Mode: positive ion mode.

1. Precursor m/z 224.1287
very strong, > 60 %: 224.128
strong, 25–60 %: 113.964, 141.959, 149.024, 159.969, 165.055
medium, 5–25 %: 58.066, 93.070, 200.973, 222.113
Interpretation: Best ion formula, uncertain: C12H18NO3+. This spectrum alone may not be enough to confirm it. Some main peaks are unassigned, so the spectrum may be mixed. Elutes at 561 s.

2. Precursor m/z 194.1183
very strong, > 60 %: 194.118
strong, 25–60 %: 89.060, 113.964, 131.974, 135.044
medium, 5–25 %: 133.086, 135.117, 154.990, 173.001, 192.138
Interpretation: Ion C11H16NO2+, likely [M+H]+ of C11H15NO2; structure open. Elutes at 562 s.

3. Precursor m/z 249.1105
very strong, > 60 %: 124.087, 161.096 [C11H13O+ loss of CH5NaO3], 249.110 [precursor]
medium, 5–25 %: 81.071 [C6H9+], 95.086 [C7H11+], 98.985, 125.091, 150.068 [C9H10O2+•], 193.084 [C9H14NaO3+ loss of C3H4O], 225.043
Interpretation: Best ion formula, uncertain: C12H18NaO4+. This spectrum alone may not be enough to confirm it. (p = 0.74). Elutes at 564 s.

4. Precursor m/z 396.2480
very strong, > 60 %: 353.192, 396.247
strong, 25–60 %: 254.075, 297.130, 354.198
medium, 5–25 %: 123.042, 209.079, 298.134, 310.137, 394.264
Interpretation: No confident formula. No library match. Elutes at 564 s.

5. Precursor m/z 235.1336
very strong, > 60 %: 235.133 [precursor]
medium, 5–25 %: 73.029 [C3H5O2+], 159.065, 217.123 [C14H17O2+ loss of H2O]
weak, ≤ 5 %: 161.060 [C10H9O2+ loss of C4H10O], 175.076 [C11H11O2+ loss of C3H8O], 179.070 [C10H11O3+ loss of C4H8], 179.107 [C11H15O2+ loss of C3H4O], 188.092, 217.107
Interpretation: Ion C14H19O3+, likely [M+H]+ of C14H18O3; structure open. (p = 0.72). Elutes at 566 s.

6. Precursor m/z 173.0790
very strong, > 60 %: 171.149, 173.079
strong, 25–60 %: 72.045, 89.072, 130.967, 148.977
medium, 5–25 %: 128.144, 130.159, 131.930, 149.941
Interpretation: No confident formula. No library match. Elutes at 568 s.

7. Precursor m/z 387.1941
very strong, > 60 %: 331.131 [C17H19N2O5+ loss of C4H8]
strong, 25–60 %: 175.016
medium, 5–25 %: 83.050 [C5H7O+], 101.060 [C5H9O2+], 231.078, 275.068 [C13H11N2O5+], 332.134, 387.194 [precursor]
weak, ≤ 5 %: 57.070, 71.049 [C4H7O+]
Interpretation: Best ion formula, uncertain: C21H27N2O5+. (p = 0.75). Elutes at 568 s.

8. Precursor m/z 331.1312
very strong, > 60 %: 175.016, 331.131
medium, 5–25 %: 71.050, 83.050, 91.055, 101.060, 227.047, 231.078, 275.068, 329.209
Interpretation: Losses from the precursor: C4H8 to 275.068. Ranked ion formulas (unconfirmed): C15H24O6P+ 0.62; C20H20NaO3+ 0.17. If right, neutral C15H23O6P, [M+H]+. If C15H24O6P+: fragments: 275.068 C11H16O6P+, 231.078 C10H16O4P+, 227.047 C10H12O4P+, 175.016 C6H8O4P+, 101.060 C5H9O2+, 91.055 C7H7+, 83.050 C5H7O+, 71.050 C4H7O+. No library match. Elutes at 568 s.

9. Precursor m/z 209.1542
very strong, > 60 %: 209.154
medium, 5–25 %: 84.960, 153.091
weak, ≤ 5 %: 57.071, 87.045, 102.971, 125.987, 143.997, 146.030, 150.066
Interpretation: Ion C13H21O2+, likely [M+H]+ of C13H20O2; structure open. Elutes at 569 s.

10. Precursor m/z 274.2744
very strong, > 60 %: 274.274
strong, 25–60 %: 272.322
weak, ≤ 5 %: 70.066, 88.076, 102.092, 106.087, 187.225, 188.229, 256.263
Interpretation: Fragments with one fitting formula: 106.087 C4H12NO2+, 88.076 C4H10NO+. No confident formula. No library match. Elutes at 569 s.

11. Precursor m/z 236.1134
very strong, > 60 %: 159.065 [C7H11O4+ loss of C2H7NO2]
medium, 5–25 %: 57.071 [C4H9+], 73.029 [C3H5O2+], 90.977, 121.101, 137.096, 172.978, 177.127, 179.069, 179.107
Interpretation: [M+NH4]+ of C9H14O6; best candidate, uncertain: triacetin, CC(=O)OCC(COC(C)=O)OC(C)=O. (p = 0.57). Elutes at 572 s.
Structure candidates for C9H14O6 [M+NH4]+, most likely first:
triacetin, CC(=O)OCC(COC(C)=O)OC(C)=O (57%)
other (43%)

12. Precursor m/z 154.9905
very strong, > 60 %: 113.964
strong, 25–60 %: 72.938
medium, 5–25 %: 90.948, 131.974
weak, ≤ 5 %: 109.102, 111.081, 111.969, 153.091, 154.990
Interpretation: Reads as inorganic or metal-containing ion. (p = 0.80). Elutes at 574 s.

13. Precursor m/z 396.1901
very strong, > 60 %: 204.063 [C9H11NNaO3+], 355.163 [C18H24N2NaO4+ loss of C2H3N]
strong, 25–60 %: 271.069 [C12H12N2NaO4+]
medium, 5–25 %: 205.067, 272.072, 356.167
weak, ≤ 5 %: 186.053, 338.201, 394.263
Interpretation: Best ion formula, uncertain: C20H27N3NaO4+. (p = 0.58). Elutes at 574 s.

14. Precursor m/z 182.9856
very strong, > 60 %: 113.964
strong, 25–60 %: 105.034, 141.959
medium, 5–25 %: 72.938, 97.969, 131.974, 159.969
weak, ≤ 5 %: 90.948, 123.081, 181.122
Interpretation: Reads as inorganic or metal-containing ion. (p = 0.80). Elutes at 574 s.

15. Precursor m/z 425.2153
very strong, > 60 %: 425.215 [precursor]
medium, 5–25 %: 90.977, 123.042 [C5H8NaO2+], 237.110 [C11H18NaO4+], 379.209 [C19H32NaO6+ loss of CH2O2], 423.236
weak, ≤ 5 %: 137.057 [C6H10NaO2+], 181.084 [C8H14NaO3+], 295.152 [C14H24NaO5+], 423.200
Interpretation: Best ion formula, uncertain: C20H34NaO8+. (p = 0.87). Elutes at 575 s.

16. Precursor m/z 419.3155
very strong, > 60 %: 71.086 [C5H11+], 149.024 [C8H5O3+]
strong, 25–60 %: 57.071 [C4H9+], 85.102 [C6H13+]
medium, 5–25 %: 80.949, 90.977, 123.081 [C8H11O+], 150.027, 216.923, 417.281
Interpretation: Ion C26H43O4+, likely [M+H]+ of C26H42O4; structure open. (p = 0.95). Elutes at 578 s.
Structure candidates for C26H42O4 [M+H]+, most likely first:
Diisononyl phthalate, CC(C)CCCCCCOC(=O)c1ccccc1C(=O)OCCCCCCC(C)C (30%)
Bis(3,5,5-trimethylhexyl) phthalate, CC(CCOC(=O)c1ccccc1C(=O)OCCC(C)CC(C)(C)C)CC(C)(C)C (5%)
bis(2,4-dimethylheptyl) benzene-1,2-dicarboxylate, CCCC(C)CC(C)COC(=O)c1ccccc1C(=O)OCC(C)CC(C)CCC (3%)
other (62%)

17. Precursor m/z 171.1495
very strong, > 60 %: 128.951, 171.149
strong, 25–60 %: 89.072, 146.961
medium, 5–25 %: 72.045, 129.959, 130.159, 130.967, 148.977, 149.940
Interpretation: Best ion formula, uncertain: C9H19N2O+. This spectrum alone may not be enough to confirm it. Some main peaks are unassigned, so the spectrum may be mixed. Elutes at 580 s.

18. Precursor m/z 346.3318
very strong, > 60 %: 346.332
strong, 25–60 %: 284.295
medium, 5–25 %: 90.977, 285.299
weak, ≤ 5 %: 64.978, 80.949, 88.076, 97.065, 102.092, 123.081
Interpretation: Ranked ion formulas (unconfirmed): C20H44NO3+ 0.75. If C20H44NO3+: fragments: 284.295 C18H38NO+, 123.081 C8H11O+, 102.092 C5H12NO+, 97.065 C6H9O+, 88.076 C4H10NO+. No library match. Elutes at 581 s.

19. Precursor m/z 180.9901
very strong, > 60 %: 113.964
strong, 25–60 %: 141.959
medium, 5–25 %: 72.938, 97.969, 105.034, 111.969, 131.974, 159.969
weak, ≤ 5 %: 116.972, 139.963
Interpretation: Reads as inorganic or metal-containing ion. (p = 0.80). Elutes at 581 s.

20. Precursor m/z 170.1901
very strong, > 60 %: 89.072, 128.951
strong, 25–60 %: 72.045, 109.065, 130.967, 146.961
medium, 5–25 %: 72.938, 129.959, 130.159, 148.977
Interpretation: Best ion formula, uncertain: C11H24N+. This spectrum alone may not be enough to confirm it. Some main peaks are unassigned, so the spectrum may be mixed. Elutes at 582 s.

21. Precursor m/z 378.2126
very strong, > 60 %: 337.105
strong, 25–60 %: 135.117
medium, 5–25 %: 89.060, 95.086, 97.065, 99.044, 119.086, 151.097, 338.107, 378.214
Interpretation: Fragments with one fitting formula: 135.117 C10H15+, 119.086 C9H11+, 99.044 C5H7O2+, 97.065 C6H9O+, 95.086 C7H11+, 89.060 C4H9O2+. No confident formula. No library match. Elutes at 583 s.

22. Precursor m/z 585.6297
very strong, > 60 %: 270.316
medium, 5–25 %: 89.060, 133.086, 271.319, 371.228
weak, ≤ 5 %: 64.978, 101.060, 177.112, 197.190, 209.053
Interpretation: Fragments with one fitting formula: 133.086 C6H13O3+, 89.060 C4H9O2+. No confident formula. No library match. Elutes at 583 s.

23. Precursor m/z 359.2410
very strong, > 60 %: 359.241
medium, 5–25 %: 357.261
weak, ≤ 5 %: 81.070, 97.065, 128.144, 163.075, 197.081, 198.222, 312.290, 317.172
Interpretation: Fragments with one fitting formula: 128.144 C8H18N+, 97.065 C6H9O+, 81.070 C6H9+. No confident formula. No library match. Elutes at 586 s.

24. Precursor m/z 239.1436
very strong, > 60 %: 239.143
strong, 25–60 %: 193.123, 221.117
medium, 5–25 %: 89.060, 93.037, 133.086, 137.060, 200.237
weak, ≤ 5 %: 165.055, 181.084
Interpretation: Best ion formula, uncertain: C17H19O+. This spectrum alone may not be enough to confirm it. Elutes at 587 s.

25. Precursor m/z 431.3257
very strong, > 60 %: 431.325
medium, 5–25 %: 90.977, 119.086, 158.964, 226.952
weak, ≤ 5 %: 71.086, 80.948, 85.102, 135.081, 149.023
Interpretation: Fragments with one fitting formula: 135.081 C9H11O+, 119.086 C9H11+, 85.102 C6H13+, 71.086 C5H11+. No confident formula. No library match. Elutes at 589 s.

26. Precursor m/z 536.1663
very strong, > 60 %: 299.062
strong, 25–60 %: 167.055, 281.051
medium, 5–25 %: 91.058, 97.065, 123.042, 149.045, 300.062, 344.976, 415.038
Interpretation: Fragments with one fitting formula: 149.045 C5H9O5+, 97.065 C6H9O+. No confident formula. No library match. Elutes at 590 s.

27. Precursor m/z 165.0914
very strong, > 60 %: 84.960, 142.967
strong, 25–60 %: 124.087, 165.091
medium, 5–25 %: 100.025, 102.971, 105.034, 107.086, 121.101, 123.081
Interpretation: The ion is C10H13O2+. Elutes at 591 s.

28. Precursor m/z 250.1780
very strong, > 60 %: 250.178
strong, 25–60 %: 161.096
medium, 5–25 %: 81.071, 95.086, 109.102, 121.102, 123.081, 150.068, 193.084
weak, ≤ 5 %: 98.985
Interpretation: The ion is C13H25NNaO2+. Another ion of the same compound would help confirm this. Elutes at 591 s.

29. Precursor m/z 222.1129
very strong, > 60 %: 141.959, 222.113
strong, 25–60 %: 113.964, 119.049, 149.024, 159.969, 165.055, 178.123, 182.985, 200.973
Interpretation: Best ion formula, uncertain: C12H16NO3+. This spectrum alone may not be enough to confirm it. Elutes at 594 s.

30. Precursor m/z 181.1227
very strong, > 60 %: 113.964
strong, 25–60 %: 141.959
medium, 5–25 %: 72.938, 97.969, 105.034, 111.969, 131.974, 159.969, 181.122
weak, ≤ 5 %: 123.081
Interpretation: Best ion formula, uncertain: C11H17O2+. This spectrum alone may not be enough to confirm it. Some main peaks are unassigned, so the spectrum may be mixed. Elutes at 595 s.

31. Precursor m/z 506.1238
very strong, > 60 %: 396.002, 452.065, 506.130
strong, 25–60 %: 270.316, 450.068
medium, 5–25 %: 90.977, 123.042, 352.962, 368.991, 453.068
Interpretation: No confident formula. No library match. Elutes at 596 s.

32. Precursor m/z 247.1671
very strong, > 60 %: 124.087 [C6H10N3+]
medium, 5–25 %: 125.090, 161.096 [C9H11N3+•], 225.043, 247.168 [precursor]
weak, ≤ 5 %: 123.081, 148.087, 150.068, 165.114, 206.140
Interpretation: Best ion formula, uncertain: C12H19N6+. This spectrum alone may not be enough to confirm it. (p = 0.63). Elutes at 597 s.

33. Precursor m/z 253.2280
very strong, > 60 %: 253.227 [precursor]
medium, 5–25 %: 73.040 [C2H5N2O+], 95.086 [C7H11+], 109.102 [C8H13+], 123.042, 198.081, 210.222 [C14H28N+ loss of HNCO]
weak, ≤ 5 %: 69.071 [C5H9+], 81.071 [C6H9+], 193.195 [C14H25+ loss of CH4N2O]
Interpretation: Best ion formula, uncertain: C15H29N2O+. (p = 0.88). Elutes at 597 s.

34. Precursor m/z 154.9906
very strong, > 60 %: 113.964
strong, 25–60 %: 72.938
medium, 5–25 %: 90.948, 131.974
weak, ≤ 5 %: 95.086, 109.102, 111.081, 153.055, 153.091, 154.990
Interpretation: Reads as inorganic or metal-containing ion. (p = 0.80). Elutes at 598 s.

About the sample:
MS platform: Q Exactive HF-X
Sample: run type: blank; method: positive mode, MS2, Q Exactive HF-X
Study: DOM Interlab-LCMS 2021 - lab 18
